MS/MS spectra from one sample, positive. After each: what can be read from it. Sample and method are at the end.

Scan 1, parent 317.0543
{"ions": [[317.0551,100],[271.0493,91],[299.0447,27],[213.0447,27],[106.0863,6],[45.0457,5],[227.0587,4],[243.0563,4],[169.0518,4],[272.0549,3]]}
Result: Neutral losses: H2O to 299.0447, CH2O2 to 271.0493. Candidate ion formulas, none certain: C10H13N4O6S+ 0.54. If right, neutral C10H12N4O6S, [M+H]+. If C10H13N4O6S+: fragment formulas: 299.0447 C10H11N4O5S+, 271.0493 C9H11N4O4S+, 227.0587 C8H11N4O2S+. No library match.

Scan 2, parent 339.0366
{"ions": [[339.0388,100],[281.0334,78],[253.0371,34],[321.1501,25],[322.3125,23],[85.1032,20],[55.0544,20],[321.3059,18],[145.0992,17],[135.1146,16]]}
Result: Neutral losses: C3H2O3 to 253.0371. Small ions: 55.0544 C4H7+. No confident formula. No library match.

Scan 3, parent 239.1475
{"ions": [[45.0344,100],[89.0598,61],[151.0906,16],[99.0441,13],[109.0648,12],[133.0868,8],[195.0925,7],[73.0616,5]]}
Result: [M+H]+ of C10H22O6; best candidate, uncertain: pentaethylene glycol, OCCOCCOCCOCCOCCO. Class: Organooxygen compounds. Estimated probability 0.64.
Peak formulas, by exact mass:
  45.0344: C2H5O+
  89.0598: C4H9O2+
  99.0441: C5H7O2+
  109.0648: C7H9O+
  133.0868: C6H13O3+
Possible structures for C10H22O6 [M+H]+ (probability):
  pentaethylene glycol, OCCOCCOCCOCCOCCO: 64%
  something else: 36%

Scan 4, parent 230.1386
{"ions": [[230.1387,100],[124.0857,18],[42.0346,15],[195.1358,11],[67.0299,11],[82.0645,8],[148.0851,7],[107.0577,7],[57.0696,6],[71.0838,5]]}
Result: Tentative composition C12H16N5+. The call may need more than this one scan. Estimated probability 0.69.
Peak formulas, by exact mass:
  42.0346: C2H4N+
  57.0696: C4H9+
  67.0299: C3H3N2+
  82.0645: C5H8N+
  124.0857: C6H10N3+
  230.1387: C12H16N5+ precursor

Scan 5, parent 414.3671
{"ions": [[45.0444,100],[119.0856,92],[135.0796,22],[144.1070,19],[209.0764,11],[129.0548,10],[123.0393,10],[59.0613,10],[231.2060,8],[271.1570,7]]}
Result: Small ions: 119.0856 C9H11+, 59.0613 C2H7N2+. Candidate ion formulas, none certain: C23H48N3O3+ 0.21. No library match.

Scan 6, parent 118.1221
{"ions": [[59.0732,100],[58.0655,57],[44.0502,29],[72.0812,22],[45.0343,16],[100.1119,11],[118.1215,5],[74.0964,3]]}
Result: Likely N,N-Diethylethanolamine, CCN(CC)CCO (C6H15NO, [M+H]+). Class: Organonitrogen compounds. Estimated probability 0.80.
Peak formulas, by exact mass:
  44.0502: C2H6N+
  45.0343: C2H5O+
  58.0655: C3H8N+
  72.0812: C4H10N+
  100.1119: C6H14N+
  118.1215: C6H16NO+ precursor
Possible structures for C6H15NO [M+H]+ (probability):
  N,N-Diethylethanolamine, CCN(CC)CCO: 80%
  something else: 20%

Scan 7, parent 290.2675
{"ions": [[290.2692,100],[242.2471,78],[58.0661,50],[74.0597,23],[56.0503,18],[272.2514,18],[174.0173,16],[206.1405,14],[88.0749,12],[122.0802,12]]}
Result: Ion C16H36NO3+, likely [M+H]+ of C16H35NO3; structure open. Class: Organonitrogen compounds. Estimated probability 0.85.
Peak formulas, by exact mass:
  56.0503: C3H6N+
  58.0661: C3H8N+
  74.0597: C3H8NO+
  88.0749: C4H10NO+
  122.0802: C4H12NO3+
  242.2471: C15H32NO+
  290.2692: C16H36NO3+ precursor
Possible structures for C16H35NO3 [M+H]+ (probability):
  N,N-bis(2-hydroxyethyl)dodecan-1-amine oxide, CCCCCCCCCCCC[N+]([O-])(CCO)CCO: 49%
  something else: 51%

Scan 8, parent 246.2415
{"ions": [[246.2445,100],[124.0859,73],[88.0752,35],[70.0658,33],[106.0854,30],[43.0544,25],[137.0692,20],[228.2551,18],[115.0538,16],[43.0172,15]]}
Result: Composition C14H32NO2+; not identified further.

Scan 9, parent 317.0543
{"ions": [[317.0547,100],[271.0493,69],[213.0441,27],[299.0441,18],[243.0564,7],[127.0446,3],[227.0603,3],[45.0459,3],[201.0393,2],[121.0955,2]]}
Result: Neutral losses: H2O to 299.0441, CH2O2 to 271.0493, C2H2O3 to 243.0564. Candidate ion formulas, none certain: C10H13N4O6S+ 0.49; C13H14N2NaO4S+ 0.12. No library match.

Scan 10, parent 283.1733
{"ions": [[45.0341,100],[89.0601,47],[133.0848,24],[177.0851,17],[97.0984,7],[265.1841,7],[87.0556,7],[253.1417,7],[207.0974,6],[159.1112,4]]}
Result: Candidate ion formulas, none certain: C12H27O7+ 0.61. If right, neutral C12H26O7, [M+H]+. If C12H27O7+: fragments: 133.0848 C6H13O3+, 89.0601 C4H9O2+, 45.0341 C2H5O+. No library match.

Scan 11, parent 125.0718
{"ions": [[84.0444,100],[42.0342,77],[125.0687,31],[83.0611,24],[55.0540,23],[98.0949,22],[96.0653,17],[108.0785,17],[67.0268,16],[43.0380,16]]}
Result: Tentative composition C6H9N2O+. A better scan would help confirm this. Estimated probability 0.81.
Peak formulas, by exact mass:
  42.0342: C2H4N+
  55.0540: C4H7+
  83.0611: C4H7N2+
  84.0444: C4H6NO+

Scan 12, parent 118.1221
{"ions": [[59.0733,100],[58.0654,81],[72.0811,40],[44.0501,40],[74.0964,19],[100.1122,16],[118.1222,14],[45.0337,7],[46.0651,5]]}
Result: Likely N,N-Diethylethanolamine, CCN(CC)CCO (C6H15NO, [M+H]+). Class: Organonitrogen compounds. Estimated probability 0.80.
Peak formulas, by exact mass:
  44.0501: C2H6N+
  45.0337: C2H5O+
  46.0651: C2H8N+
  58.0654: C3H8N+
  72.0811: C4H10N+
  74.0964: C4H12N+
  100.1122: C6H14N+
  118.1222: C6H16NO+ precursor
Possible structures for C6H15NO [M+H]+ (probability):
  N,N-Diethylethanolamine, CCN(CC)CCO: 80%
  something else: 20%

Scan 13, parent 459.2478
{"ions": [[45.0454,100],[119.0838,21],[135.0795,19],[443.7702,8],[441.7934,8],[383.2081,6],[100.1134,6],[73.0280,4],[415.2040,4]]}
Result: Small ions: 100.1134 C6H14N+. Candidate ion formulas, none certain: C25H35N2O6+ 0.24. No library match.

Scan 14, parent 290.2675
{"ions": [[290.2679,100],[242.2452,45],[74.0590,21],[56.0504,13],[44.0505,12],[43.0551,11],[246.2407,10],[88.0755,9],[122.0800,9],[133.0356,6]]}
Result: Tentatively N,N-bis(2-hydroxyethyl)dodecan-1-amine oxide, CCCCCCCCCCCC[N+]([O-])(CCO)CCO or a related isomer (C16H35NO3, [M+H]+). Class: Organonitrogen compounds. Estimated probability 0.64.
Peak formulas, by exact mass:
  43.0551: C3H7+
  44.0505: C2H6N+
  56.0504: C3H6N+
  74.0590: C3H8NO+
  88.0755: C4H10NO+
  122.0800: C4H12NO3+
  242.2452: C15H32NO+
  246.2407: C14H32NO2+
  290.2679: C16H36NO3+ precursor
Possible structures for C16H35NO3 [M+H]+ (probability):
  N,N-bis(2-hydroxyethyl)dodecan-1-amine oxide, CCCCCCCCCCCC[N+]([O-])(CCO)CCO: 64%
  something else: 36%

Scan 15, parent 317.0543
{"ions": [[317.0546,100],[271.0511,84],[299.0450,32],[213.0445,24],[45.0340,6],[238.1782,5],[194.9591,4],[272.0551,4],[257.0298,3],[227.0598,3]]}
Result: Neutral losses: H2O to 299.0450, CH2O2 to 271.0511. Small ions: 45.0340 C2H5O+. Candidate ion formulas, none certain: C10H13N4O6S+ 0.48. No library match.

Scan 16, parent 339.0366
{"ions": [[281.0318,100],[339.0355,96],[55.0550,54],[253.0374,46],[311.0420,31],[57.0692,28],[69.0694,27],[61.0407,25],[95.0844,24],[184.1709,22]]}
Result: Neutral losses: CO to 311.0420, C3H2O3 to 253.0374. Small ions: 69.0694 C5H9+, 57.0692 C4H9+, 55.0550 C4H7+. No confident formula. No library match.

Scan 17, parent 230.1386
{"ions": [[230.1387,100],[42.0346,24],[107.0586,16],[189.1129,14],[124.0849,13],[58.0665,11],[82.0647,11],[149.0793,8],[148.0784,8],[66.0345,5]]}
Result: Tentative composition C12H16N5+. Estimated probability 0.76.
Peak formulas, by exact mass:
  42.0346: C2H4N+
  58.0665: C3H8N+
  66.0345: C4H4N+
  82.0647: C5H8N+
  189.1129: C10H13N4+
  230.1387: C12H16N5+ precursor

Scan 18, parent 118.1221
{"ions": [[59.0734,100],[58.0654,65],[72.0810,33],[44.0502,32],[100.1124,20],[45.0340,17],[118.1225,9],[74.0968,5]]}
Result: Likely N,N-Diethylethanolamine, CCN(CC)CCO (C6H15NO, [M+H]+). Class: Organonitrogen compounds. Estimated probability 0.80.
Peak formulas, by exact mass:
  44.0502: C2H6N+
  45.0340: C2H5O+
  58.0654: C3H8N+
  72.0810: C4H10N+
  74.0968: C4H12N+
  100.1124: C6H14N+
  118.1225: C6H16NO+ precursor
Possible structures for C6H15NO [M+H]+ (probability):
  N,N-Diethylethanolamine, CCN(CC)CCO: 80%
  something else: 20%

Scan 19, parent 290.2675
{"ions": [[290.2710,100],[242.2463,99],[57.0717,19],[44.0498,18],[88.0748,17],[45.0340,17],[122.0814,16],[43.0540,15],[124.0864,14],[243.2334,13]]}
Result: Candidate ion formulas, none certain: C16H36NO3+ 0.58. If C16H36NO3+: assigned ions: 243.2334 C15H31O2+, 242.2463 C15H32NO+, 122.0814 C4H12NO3+, 88.0748 C4H10NO+, 45.0340 C2H5O+, 44.0498 C2H6N+, 43.0540 C3H7+. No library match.

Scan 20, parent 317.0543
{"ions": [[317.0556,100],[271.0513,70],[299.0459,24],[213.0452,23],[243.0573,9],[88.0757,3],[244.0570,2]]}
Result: Neutral losses: H2O to 299.0459, CH2O2 to 271.0513. Candidate ion formulas, none certain: C10H13N4O6S+ 0.43. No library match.

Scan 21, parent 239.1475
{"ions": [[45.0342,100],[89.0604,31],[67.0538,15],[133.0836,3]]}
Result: [M+H]+ of C10H22O6; best candidate, uncertain: pentaethylene glycol, OCCOCCOCCOCCOCCO. Class: Organooxygen compounds. Estimated probability 0.66.
Peak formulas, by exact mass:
  45.0342: C2H5O+
  67.0538: C5H7+
  89.0604: C4H9O2+
Possible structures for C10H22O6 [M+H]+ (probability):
  pentaethylene glycol, OCCOCCOCCOCCOCCO: 66%
  something else: 34%

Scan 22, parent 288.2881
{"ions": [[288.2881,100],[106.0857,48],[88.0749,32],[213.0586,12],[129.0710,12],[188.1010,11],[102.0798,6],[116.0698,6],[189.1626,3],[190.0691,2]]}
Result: Composition C17H38NO2+; not identified further. Estimated probability 0.93.
Peak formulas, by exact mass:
  88.0749: C4H10NO+
  106.0857: C4H12NO2+
  288.2881: C17H38NO2+ precursor
Possible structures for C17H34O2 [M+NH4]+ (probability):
  FA 17:0, CCCCCCCCCCCCCCCCC(=O)O: 30%
  Methyl hexadecanoate, CCCCCCCCCCCCCCCC(=O)OC: 17%
  something else: 53%

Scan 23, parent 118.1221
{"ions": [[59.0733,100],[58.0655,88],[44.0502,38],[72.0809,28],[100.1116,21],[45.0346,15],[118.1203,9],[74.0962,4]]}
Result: Likely N,N-Diethylethanolamine, CCN(CC)CCO (C6H15NO, [M+H]+). Class: Organonitrogen compounds. Estimated probability 0.80.
Peak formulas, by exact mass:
  44.0502: C2H6N+
  45.0346: C2H5O+
  58.0655: C3H8N+
  72.0809: C4H10N+
  100.1116: C6H14N+
Possible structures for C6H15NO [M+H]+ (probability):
  N,N-Diethylethanolamine, CCN(CC)CCO: 80%
  something else: 20%

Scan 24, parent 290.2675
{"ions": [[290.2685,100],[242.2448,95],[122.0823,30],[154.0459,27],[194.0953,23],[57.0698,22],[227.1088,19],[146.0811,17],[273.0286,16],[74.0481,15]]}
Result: Small ions: 57.0698 C4H9+. No confident formula. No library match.

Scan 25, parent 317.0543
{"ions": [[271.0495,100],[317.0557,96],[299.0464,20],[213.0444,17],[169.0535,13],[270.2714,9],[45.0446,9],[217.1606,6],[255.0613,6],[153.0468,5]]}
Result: Neutral losses: H2O to 299.0464, CH2O2 to 271.0495. Candidate ion formulas, none certain: C10H13N4O6S+ 0.33. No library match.

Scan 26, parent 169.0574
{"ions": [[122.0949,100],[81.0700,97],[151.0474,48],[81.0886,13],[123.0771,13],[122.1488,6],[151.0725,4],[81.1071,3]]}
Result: Composition C5H10N2NaO3+; not identified further. Another ion of the same compound would help confirm this. Some main peaks are unassigned, so the spectrum may be mixed.

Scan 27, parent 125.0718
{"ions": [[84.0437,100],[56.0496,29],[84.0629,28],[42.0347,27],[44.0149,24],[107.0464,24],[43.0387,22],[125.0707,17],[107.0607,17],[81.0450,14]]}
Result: Neutral losses: H2O to 107.0607. Small ions: 81.0450 C4H5N2+, 56.0496 C3H6N+, 42.0347 C2H4N+. No confident formula. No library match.

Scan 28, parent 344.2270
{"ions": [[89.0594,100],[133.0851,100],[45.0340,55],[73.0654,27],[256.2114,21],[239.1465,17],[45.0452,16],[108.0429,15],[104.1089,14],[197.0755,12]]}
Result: Small ions: 89.0594 C4H9O2+, 45.0340 C2H5O+. Often a marker: 89.0594 (polyethylene glycol unit); isomers are possible. No confident formula. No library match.

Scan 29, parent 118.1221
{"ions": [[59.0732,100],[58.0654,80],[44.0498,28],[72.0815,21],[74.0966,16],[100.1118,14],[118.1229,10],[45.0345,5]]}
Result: Likely N,N-Diethylethanolamine, CCN(CC)CCO (C6H15NO, [M+H]+). Class: Organonitrogen compounds. Estimated probability 0.80.
Peak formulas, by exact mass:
  44.0498: C2H6N+
  45.0345: C2H5O+
  58.0654: C3H8N+
  72.0815: C4H10N+
  74.0966: C4H12N+
  100.1118: C6H14N+
  118.1229: C6H16NO+ precursor
Possible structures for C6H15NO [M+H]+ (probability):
  N,N-Diethylethanolamine, CCN(CC)CCO: 80%
  something else: 20%

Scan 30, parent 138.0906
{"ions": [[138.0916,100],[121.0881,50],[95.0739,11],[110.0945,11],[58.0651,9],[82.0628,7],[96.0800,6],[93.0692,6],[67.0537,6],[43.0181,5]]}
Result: Ion C8H12NO+, likely [M+H]+ of C8H11NO; structure open. Estimated probability 0.72.
Peak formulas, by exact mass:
  43.0181: C2H3O+
  58.0651: C3H8N+
  67.0537: C5H7+
  93.0692: C7H9+
  96.0800: C6H10N+
  138.0916: C8H12NO+ precursor
Possible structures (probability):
  2,4,6-Trimethylpyridine 1-oxide, Cc1cc(C)[n+]([O-])c(C)c1 as [M+H]+: 25%
  1-hydroxy-2,4,5-trimethylpyridin-1-ium, Cc1cc(C)[n+](O)cc1C as [M]+: 13%
  1-hydroxy-2,3,6-trimethylpyridin-1-ium, Cc1ccc(C)[n+](O)c1C as [M]+: 9%
  1-hydroxy-2,3,4-trimethylpyridin-1-ium, Cc1cc[n+](O)c(C)c1C as [M]+: 7%
  2,3,5-trimethyl-1-oxidopyridin-1-ium, Cc1cc(C)c(C)[n+]([O-])c1 as [M+H]+: 4%
  something else: 42%

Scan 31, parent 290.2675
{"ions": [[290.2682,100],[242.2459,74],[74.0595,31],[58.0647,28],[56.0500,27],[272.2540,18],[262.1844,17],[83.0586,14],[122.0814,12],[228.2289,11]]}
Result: Tentatively N,N-bis(2-hydroxyethyl)dodecan-1-amine oxide, CCCCCCCCCCCC[N+]([O-])(CCO)CCO or a related isomer (C16H35NO3, [M+H]+). Class: Organonitrogen compounds. Estimated probability 0.62.
Peak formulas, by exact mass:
  56.0500: C3H6N+
  58.0647: C3H8N+
  74.0595: C3H8NO+
  122.0814: C4H12NO3+
  242.2459: C15H32NO+
  290.2682: C16H36NO3+ precursor
Possible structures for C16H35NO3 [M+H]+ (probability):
  N,N-bis(2-hydroxyethyl)dodecan-1-amine oxide, CCCCCCCCCCCC[N+]([O-])(CCO)CCO: 62%
  something else: 38%

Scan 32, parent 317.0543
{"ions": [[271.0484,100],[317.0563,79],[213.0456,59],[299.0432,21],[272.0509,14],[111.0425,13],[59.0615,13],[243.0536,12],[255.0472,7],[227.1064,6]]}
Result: Neutral losses: H2O to 299.0432, CH2O2 to 271.0484. Candidate ion formulas, none certain: C16H8F3N2O2+ 0.70; C10H13N4O6S+ 0.21; C13H14N2NaO4S+ 0.08. If right, neutral C16H7F3N2O2, [M+H]+. If C16H8F3N2O2+: assigned ions: 299.0432 C16H6F3N2O+, 271.0484 C15H6F3N2+. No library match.

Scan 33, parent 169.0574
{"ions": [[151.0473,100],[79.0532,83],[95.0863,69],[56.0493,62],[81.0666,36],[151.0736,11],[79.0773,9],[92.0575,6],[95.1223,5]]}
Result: Neutral losses: H2O to 151.0473. Small ions: 95.0863 C7H11+, 56.0493 C3H6N+. No confident formula. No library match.

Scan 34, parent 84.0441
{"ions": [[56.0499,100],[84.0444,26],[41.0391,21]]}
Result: Ion C4H6NO+, likely [M+H]+ of C4H5NO; structure open. Estimated probability 0.78.
Peak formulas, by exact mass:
  41.0391: C3H5+
  56.0499: C3H6N+
  84.0444: C4H6NO+ precursor
Possible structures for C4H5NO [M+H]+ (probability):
  1H-pyrrol-2-ol, Oc1ccc[nH]1: 7%
  3-methylideneazetidin-2-one, C=C1CNC1=O: 5%
  allyl isocyanate, C=CCN=C=O: 4%
  something else: 84%

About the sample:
Sample origin: Homo sapiens
Mass spectrometer: 6545 Q-TOF LC/MS
Study: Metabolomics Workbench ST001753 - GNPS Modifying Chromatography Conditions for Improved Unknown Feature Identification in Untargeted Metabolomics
